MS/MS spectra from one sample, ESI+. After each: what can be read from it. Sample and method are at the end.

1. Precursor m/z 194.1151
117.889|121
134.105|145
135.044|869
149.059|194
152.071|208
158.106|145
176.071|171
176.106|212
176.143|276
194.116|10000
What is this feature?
Ion formula C9H17NNaO2+; adduct and structure open. Another ion of the same compound would help confirm this. RT = 265 s

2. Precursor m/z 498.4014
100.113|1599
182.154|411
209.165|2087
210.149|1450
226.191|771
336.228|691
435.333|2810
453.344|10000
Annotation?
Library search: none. No confident formula. Fragments with one fitting formula: 100.113 C6H14N+. RT = 281 s

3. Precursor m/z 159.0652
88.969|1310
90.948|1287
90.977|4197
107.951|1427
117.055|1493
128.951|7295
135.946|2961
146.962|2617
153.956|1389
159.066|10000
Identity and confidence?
Likely inorganic or metal-containing ion. This scan alone may not settle the call. Estimated probability 0.78. RT = 282 s

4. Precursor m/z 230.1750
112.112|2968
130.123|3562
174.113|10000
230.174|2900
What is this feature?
[M+H]+ of C12H23NO3, probably Icaridin, CCC(C)OC(=O)N1CCCCC1CCO. Estimated probability 0.81. RT = 282 s.
Possible structures for C12H23NO3 [M+H]+ (probability): Icaridin, CCC(C)OC(=O)N1CCCCC1CCO, p=0.81; something else, p=0.19
Peak assignments: 230.174 = C12H24NO3+ precursor; 174.113 = C8H16NO3+ (piece *OC(=O)N1CCCCC1CCO); 130.123 = C7H16NO+ (piece *N1CCCCC1CCO); 112.112 = C7H14N+ loss of C5H10O3

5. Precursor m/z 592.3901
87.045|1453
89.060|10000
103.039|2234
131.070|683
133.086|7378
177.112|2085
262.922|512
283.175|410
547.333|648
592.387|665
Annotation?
Likely formula C26H54O13 ([M+NH4]+, ion C26H58NO13+). Class: Organooxygen compounds. Estimated probability 0.76. RT = 266 s.
Possible structures for C26H54O13 [M+NH4]+ (probability): CCOCCOCCOCCOCCOCCOCCOCCOCCOCCOCCOCCOCCO, p=0.43; OCCOCCOCCOCCOCCOCCCCOCCOCCOCCOCCOCCOCCO, p=0.05; something else, p=0.52
Peak assignments: 592.387 = C26H58NO13+ precursor; 547.333 = C24H51O13+ loss of C2H7N; 283.175 = C12H27O7+; 177.112 = C8H17O4+; 133.086 = C6H13O3+; 131.070 = C6H11O3+; 103.039 = C4H7O3+; 89.060 = C4H9O2+; 87.045 = C4H7O2+

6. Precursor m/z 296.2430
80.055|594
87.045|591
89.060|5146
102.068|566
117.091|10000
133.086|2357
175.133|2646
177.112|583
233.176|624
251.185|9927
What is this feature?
Tentatively CCOCC(C)OCC(C)OCC(C)OCC(C)O (C14H30O5, [M+NH4]+). Class: Organooxygen compounds. Estimated probability 0.59. RT = 276 s.
Possible structures for C14H30O5 [M+NH4]+ (probability): CCOCC(C)OCC(C)OCC(C)OCC(C)O, p=0.59; 2-[2-[2-(2-ethoxypropoxy)propoxy]propoxy]propan-1-ol, CCOC(C)COC(C)COC(C)COC(C)CO, p=0.06; something else, p=0.35
Peak assignments: 251.185 = C12H27O5+ loss of C2H7N; 233.176 = C12H25O4+ loss of C2H9NO; 133.086 = C6H13O3+ loss of C8H21NO2; 117.091 = C6H13O2+ loss of C8H21NO3; 89.060 = C4H9O2+; 87.045 = C4H7O2+

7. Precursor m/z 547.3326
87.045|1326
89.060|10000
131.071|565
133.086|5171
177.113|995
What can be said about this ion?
[M+H]+ of C24H50O13, probably dodecaethylene glycol, OCCOCCOCCOCCOCCOCCOCCOCCOCCOCCOCCOCCO. Class: Organooxygen compounds. Estimated probability 0.84. RT = 268 s.
Possible structures for C24H50O13 [M+H]+ (probability): dodecaethylene glycol, OCCOCCOCCOCCOCCOCCOCCOCCOCCOCCOCCOCCO, p=0.84; something else, p=0.16
Peak assignments: 177.113 = C8H17O4+ (piece *CCOCCOCCOCCO); 133.086 = C6H13O3+ (piece *CCOCCOCCO); 131.071 = C6H11O3+; 89.060 = C4H9O2+ (piece *CCOCCO); 87.045 = C4H7O2+

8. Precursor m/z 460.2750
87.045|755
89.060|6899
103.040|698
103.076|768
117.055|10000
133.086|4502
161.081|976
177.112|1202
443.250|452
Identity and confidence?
[M+NH4]+ of C19H38O11, probably COC(=O)COCCOCCOCCOCCOCCOCCOCCOCCO. Class: Carboxylic acids and derivatives. Estimated probability 0.74. RT = 274 s.
Possible structures for C19H38O11 [M+NH4]+ (probability): COC(=O)COCCOCCOCCOCCOCCOCCOCCOCCO, p=0.74; O=C(O)CCOCCOCCOCCOCCOCCOCCOCCOCCO, p=0.05; something else, p=0.21
Peak assignments: 443.250 = C19H39O11+ loss of NH3; 177.112 = C8H17O4+ (piece *CCOCCOCCOCCO); 161.081 = C7H13O4+; 133.086 = C6H13O3+ (piece *CCOCCOCCO); 117.055 = C5H9O3+; 103.076 = C5H11O2+; 103.040 = C4H7O3+; 89.060 = C4H9O2+ (piece *CCOCCO); 87.045 = C4H7O2+

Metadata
Instrument: Q Exactive
Run type: blank
Project: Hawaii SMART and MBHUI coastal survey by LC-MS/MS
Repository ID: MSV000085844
